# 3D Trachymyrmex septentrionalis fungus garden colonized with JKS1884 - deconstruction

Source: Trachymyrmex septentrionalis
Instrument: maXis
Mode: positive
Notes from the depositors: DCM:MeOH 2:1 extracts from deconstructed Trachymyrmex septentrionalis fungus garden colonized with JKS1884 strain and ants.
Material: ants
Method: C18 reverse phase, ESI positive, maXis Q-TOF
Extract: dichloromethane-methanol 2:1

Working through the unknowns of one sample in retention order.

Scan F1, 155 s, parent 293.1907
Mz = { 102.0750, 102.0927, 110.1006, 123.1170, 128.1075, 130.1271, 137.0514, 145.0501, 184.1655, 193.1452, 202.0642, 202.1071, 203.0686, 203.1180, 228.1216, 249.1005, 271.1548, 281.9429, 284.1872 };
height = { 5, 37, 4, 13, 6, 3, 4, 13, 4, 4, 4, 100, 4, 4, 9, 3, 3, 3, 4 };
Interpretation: Fragments with one fitting formula: 128.1075 C7H14NO+, 123.1170 C9H15+.

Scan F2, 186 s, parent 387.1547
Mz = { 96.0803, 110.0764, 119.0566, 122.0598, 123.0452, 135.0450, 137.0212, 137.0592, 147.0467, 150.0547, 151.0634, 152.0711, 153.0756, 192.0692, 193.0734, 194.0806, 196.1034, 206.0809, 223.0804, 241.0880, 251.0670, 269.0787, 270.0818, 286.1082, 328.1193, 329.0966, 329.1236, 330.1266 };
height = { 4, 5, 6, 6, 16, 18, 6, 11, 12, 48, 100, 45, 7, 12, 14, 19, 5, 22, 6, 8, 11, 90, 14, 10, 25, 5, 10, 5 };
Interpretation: Tentatively N-Acetyldopamine dimer-3, CC(=O)NCCc1ccc2c(c1)OC(NC(C)=O)C(c1ccc(O)c(O)c1)O2 or a related isomer (C20H22N2O6, [M+H]+). Class: Benzodioxanes. Confidence 0.52.
Ranked candidates for C20H22N2O6 [M+H]+: N-Acetyldopamine dimer-3, CC(=O)NCCc1ccc2c(c1)OC(NC(C)=O)C(c1ccc(O)c(O)c1)O2, p=38%; N-Acetyldopamine dimer-1, CC(=O)NCCc1ccc2c(c1)OC(c1ccc(O)c(O)c1)C(NC(C)=O)O2, p=35%; none of these, p=27%

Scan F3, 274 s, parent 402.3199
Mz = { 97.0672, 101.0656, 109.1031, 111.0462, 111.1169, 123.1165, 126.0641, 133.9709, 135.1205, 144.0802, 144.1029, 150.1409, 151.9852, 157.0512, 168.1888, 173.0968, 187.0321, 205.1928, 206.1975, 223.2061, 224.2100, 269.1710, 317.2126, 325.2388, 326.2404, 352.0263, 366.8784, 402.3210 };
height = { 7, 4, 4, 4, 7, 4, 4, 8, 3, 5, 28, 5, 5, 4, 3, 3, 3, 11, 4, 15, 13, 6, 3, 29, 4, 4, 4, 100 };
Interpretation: The ion is C22H44NO5+. This scan alone may not settle the call.

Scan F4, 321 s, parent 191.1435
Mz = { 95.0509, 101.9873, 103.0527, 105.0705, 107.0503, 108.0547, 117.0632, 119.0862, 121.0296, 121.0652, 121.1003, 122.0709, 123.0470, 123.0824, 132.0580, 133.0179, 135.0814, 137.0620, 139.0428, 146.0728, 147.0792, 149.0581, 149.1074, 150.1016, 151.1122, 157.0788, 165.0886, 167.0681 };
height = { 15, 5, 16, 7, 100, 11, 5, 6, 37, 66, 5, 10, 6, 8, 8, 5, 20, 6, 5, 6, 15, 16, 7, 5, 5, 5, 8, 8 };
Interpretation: Precursor loses C4H8 to 135.0814. The ion is C13H19O+. This scan alone may not settle the call. Confidence 0.93.

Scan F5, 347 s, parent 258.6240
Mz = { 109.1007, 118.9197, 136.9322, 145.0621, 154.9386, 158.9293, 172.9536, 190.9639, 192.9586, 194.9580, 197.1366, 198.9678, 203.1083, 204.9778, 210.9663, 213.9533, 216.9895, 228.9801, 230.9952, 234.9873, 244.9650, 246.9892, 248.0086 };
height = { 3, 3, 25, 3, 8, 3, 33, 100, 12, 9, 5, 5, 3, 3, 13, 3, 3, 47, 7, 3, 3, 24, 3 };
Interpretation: Reads as inorganic or metal-containing ion. Confidence 0.80.

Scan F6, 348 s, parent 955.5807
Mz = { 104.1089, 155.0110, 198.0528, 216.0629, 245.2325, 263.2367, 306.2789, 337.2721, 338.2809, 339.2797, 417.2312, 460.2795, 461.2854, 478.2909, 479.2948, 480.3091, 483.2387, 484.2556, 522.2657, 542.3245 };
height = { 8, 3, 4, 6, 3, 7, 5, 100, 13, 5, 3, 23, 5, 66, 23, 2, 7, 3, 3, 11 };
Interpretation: Best ion formula, uncertain: C46H89N2O14P2+. Class: Glycerophospholipids. Confidence 0.82.

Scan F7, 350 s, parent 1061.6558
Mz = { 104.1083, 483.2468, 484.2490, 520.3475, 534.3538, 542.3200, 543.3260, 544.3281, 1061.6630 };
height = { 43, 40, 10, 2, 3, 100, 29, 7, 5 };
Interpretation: Best ion formula, uncertain: C52H100N2NaO14P2+. Much of the strong signal is not assigned to this ion.

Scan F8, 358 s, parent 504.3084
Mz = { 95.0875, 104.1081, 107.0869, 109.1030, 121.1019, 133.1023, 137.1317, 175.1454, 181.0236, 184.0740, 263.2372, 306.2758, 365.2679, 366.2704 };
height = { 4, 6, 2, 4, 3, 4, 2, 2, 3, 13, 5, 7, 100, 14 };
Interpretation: A weak lead: LPE 20:3, C25H46NO7P, [M+H]+. Confidence 0.61.

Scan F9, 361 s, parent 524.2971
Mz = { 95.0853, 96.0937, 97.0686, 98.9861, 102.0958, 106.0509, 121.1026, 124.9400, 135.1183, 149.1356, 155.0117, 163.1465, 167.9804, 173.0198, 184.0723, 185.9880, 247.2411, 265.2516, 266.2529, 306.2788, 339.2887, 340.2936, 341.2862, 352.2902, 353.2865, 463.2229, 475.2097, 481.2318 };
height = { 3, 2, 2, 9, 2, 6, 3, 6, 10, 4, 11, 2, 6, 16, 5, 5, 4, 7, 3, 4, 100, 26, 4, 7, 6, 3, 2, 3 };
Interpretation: The ion is C24H47NO9P+. Class: Glycerophospholipids. This scan alone may not settle the call. Confidence 0.94.

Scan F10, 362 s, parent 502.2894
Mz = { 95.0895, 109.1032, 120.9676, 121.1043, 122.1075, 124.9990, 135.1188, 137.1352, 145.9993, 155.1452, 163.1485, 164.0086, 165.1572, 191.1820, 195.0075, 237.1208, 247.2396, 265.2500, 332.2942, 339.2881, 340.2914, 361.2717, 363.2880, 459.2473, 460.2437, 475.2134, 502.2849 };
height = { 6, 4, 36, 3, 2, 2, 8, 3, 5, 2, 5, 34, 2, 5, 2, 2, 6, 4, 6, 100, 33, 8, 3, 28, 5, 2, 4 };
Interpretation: Ion C23H46NNaO7P+, likely [M+Na]+ of C23H46NO7P; structure open. Class: Glycerophospholipids. Confidence 0.93.

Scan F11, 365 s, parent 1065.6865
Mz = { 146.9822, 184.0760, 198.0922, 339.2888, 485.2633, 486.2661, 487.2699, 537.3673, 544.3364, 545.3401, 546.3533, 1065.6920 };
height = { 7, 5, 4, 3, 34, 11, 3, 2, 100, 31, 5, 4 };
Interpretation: The ion is C52H104N2NaO14P2+. Much of the strong signal is not assigned to this ion.

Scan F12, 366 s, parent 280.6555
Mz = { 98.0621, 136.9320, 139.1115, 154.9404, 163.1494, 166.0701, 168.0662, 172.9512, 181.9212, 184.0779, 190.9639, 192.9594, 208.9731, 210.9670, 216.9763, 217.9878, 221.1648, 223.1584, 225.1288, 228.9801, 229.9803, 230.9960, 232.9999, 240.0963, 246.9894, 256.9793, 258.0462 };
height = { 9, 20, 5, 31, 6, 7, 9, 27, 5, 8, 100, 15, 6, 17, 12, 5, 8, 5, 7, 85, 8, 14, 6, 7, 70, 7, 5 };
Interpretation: Reads as inorganic or metal-containing ion. Confidence 0.80.

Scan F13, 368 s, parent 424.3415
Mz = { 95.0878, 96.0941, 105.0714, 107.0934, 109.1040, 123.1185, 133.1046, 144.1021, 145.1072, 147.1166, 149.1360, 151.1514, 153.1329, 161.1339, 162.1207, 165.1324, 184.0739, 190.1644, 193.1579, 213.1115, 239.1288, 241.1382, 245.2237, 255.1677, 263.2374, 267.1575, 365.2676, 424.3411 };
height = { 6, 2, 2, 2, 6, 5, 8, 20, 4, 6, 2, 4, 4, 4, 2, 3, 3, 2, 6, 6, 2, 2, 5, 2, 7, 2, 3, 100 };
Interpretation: The ion is C25H46NO4+.

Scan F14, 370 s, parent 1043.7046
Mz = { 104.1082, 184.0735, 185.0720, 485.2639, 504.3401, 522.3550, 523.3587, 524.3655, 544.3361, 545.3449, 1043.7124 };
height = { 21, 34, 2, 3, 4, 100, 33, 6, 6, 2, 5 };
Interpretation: The ion is C52H105N2O14P2+. Much of the strong signal is not assigned to this ion.

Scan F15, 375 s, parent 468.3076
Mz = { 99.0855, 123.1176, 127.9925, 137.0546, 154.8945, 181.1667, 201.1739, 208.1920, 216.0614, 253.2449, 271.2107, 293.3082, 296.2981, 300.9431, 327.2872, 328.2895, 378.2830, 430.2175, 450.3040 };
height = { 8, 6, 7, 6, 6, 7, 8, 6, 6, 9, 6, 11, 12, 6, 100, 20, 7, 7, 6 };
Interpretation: The ion is C22H47NO7P+.

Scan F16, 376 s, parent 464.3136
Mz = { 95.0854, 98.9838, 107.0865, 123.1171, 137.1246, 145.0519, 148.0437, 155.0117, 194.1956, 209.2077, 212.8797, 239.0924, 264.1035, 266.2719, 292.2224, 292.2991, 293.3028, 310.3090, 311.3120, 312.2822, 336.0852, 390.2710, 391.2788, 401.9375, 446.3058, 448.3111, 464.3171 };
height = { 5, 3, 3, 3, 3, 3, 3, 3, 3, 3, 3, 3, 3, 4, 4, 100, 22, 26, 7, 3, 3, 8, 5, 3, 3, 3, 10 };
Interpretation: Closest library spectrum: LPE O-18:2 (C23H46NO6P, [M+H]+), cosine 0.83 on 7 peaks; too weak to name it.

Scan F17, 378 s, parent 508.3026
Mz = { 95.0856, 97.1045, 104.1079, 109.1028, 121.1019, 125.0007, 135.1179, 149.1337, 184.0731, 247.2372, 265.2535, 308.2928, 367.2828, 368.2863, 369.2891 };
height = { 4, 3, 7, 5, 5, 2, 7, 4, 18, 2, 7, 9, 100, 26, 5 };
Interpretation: The ion is C24H47NO8P+.

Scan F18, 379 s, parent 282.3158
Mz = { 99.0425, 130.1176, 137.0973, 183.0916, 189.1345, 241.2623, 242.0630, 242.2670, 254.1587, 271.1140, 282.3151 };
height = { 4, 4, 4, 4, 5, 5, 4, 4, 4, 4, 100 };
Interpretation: Best ion formula, uncertain: C19H40N+. Possibly formed in the source.

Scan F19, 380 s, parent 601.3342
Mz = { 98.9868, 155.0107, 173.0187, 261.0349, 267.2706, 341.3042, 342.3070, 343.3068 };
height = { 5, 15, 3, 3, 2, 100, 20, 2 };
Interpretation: Best ion formula, uncertain: C27H54O12P+. Another ion of the same compound would help confirm this. Confidence 0.57.
